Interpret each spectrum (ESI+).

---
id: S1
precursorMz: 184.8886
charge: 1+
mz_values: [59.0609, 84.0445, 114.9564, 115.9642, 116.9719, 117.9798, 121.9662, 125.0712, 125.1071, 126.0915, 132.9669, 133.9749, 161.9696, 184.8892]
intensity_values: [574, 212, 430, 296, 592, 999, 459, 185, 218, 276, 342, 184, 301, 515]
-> Likely inorganic or metal-containing ion. A better scan would help confirm this. Estimated probability 0.78. Eluted at 11.8 min.

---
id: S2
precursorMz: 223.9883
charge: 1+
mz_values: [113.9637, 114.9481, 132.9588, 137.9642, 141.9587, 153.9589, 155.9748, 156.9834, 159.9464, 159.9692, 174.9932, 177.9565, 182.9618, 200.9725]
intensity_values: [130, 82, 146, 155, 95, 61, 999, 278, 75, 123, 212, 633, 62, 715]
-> Likely inorganic or metal-containing ion. Estimated probability 0.80. Eluted at 11.8 min.

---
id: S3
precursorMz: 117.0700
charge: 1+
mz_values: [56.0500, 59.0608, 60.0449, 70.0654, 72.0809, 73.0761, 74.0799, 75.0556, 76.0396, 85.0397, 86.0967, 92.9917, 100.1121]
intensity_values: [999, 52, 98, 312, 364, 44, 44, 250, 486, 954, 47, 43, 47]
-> No confident formula. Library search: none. Eluted at 11.7 min.

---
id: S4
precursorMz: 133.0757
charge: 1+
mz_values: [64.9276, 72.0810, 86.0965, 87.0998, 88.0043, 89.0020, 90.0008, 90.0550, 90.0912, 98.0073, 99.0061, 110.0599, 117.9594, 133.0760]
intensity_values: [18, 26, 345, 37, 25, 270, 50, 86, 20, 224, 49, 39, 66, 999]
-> Best ion formula, uncertain: C8H9N2+. This spectrum alone may not be enough to confirm it. Eluted at 11.8 min.

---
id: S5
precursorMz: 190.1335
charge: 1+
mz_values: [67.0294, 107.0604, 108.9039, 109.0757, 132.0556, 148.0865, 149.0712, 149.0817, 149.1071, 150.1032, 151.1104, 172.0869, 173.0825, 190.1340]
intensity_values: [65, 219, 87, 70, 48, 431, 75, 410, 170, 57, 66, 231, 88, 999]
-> Best ion formula, uncertain: C11H16N3+. Estimated probability 0.51. Eluted at 11.7 min.
Peaks:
67.0294 = C3H3N2+
107.0604 = C6H7N2+
109.0757 = C6H9N2+
132.0556 = C7H6N3+
148.0865 = C8H10N3+
149.1071 = C9H13N2+
150.1032 = C8H12N3+
151.1104 = C8H13N3+•
190.1340 = precursor

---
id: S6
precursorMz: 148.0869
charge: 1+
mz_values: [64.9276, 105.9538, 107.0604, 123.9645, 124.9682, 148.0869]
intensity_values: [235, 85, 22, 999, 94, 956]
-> Best ion formula, uncertain: C8H10N3+. May be an in-source fragment. Much of the strong signal is not assigned to this ion. Eluted at 11.8 min.

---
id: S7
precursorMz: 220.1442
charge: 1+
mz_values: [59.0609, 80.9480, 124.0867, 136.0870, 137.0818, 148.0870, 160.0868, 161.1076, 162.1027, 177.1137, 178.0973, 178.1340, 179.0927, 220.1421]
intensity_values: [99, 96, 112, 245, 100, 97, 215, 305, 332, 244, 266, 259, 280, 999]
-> Mass differences fit C2H2O to 178.1340, C3H6 to 178.0973. By mass alone: 162.1027 C9H12N3+, 161.1076 C10H13N2+, 160.0868 C9H10N3+, 148.0870 C8H10N3+, 136.0870 C7H10N3+, 124.0867 C6H10N3+, 59.0609 C2H7N2+. No confident formula. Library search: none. Eluted at 11.7 min.

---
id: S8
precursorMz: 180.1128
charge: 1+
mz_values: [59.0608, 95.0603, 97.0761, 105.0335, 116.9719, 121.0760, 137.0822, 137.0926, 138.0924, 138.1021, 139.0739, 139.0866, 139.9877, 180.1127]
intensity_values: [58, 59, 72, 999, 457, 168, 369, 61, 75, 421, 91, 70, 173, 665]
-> C9H14N3O+; most likely C9H13N3O as [M+H]+. No structure assigned. Estimated probability 0.74. Eluted at 11.7 min.
Peaks:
59.0608 = C2H7N2+
95.0603 = C5H7N2+
97.0761 = C5H9N2+
105.0335 = C7H5O+
121.0760 = C7H9N2+
138.1021 = C7H12N3+
139.0866 = C7H11N2O+
180.1127 = precursor

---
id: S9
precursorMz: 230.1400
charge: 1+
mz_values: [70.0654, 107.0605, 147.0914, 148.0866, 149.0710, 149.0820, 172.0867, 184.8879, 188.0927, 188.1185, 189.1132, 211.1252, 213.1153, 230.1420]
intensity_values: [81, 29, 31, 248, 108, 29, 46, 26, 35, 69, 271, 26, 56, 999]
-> Mass differences fit C3H6 to 188.0927. By mass alone: 172.0867 C10H10N3+, 149.0820 C7H9N4+, 148.0866 C8H10N3+, 147.0914 C9H11N2+, 107.0605 C6H7N2+, 70.0654 C4H8N+. Often a marker: 70.0654 (proline immonium); isomers are possible. No confident formula. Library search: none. Eluted at 11.7 min.

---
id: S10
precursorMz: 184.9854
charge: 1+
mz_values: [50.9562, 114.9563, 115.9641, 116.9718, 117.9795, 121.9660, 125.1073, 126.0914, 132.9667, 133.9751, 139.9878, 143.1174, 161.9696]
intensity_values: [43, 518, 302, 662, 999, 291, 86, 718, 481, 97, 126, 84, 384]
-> Likely inorganic or metal-containing ion. Estimated probability 0.80. Eluted at 11.7 min.

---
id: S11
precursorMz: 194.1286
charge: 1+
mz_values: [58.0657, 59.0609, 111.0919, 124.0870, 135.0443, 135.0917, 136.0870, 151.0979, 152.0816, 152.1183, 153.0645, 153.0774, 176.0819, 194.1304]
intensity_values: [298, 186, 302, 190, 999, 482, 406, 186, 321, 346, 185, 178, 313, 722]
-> Best ion formula, uncertain: C10H16N3O+. Estimated probability 0.52. Eluted at 11.8 min.
Peaks:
58.0657 = C3H8N+
59.0609 = C2H7N2+
111.0919 = C6H11N2+
124.0870 = C6H10N3+
135.0917 = C8H11N2+
136.0870 = C7H10N3+
152.0816 = C7H10N3O+
152.1183 = C8H14N3+
194.1304 = precursor

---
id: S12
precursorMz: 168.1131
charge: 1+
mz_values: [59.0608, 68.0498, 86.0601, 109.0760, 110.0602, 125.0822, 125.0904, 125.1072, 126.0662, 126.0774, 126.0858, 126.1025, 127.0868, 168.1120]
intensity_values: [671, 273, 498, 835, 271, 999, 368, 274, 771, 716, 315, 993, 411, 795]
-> Ion formula C8H14N3O+; adduct and structure open. Estimated probability 0.96. Eluted at 11.7 min.
Peaks:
59.0608 = C2H7N2+
68.0498 = C4H6N+
86.0601 = C4H8NO+
109.0760 = C6H9N2+
110.0602 = C6H8NO+
125.1072 = C7H13N2+
126.0662 = C5H8N3O+
126.1025 = C6H12N3+
127.0868 = C6H11N2O+
168.1120 = precursor

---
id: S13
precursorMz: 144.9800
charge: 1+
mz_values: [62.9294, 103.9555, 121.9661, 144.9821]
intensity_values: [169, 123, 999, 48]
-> Likely inorganic or metal-containing ion. A better scan would help confirm this. Estimated probability 0.78. Eluted at 11.7 min.

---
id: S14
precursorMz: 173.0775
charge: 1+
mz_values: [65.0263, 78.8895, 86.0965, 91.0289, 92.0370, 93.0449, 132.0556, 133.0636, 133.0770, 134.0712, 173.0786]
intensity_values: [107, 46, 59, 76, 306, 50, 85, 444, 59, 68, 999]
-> No confident formula. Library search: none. Eluted at 11.7 min.

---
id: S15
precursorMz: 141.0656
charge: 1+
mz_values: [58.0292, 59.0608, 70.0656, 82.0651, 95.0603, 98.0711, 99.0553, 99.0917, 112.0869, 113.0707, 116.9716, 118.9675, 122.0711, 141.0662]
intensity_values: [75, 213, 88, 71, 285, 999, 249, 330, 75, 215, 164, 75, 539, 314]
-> C6H9N2O2+; most likely C6H8N2O2 as [M+H]+. No structure assigned. Eluted at 11.6 min.

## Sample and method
MS platform: Q Exactive
Run type: blank
Method: C18 RP-UHPLC positive mode, Q Exactive
Dataset: SEED Grants - - Urine
Accession: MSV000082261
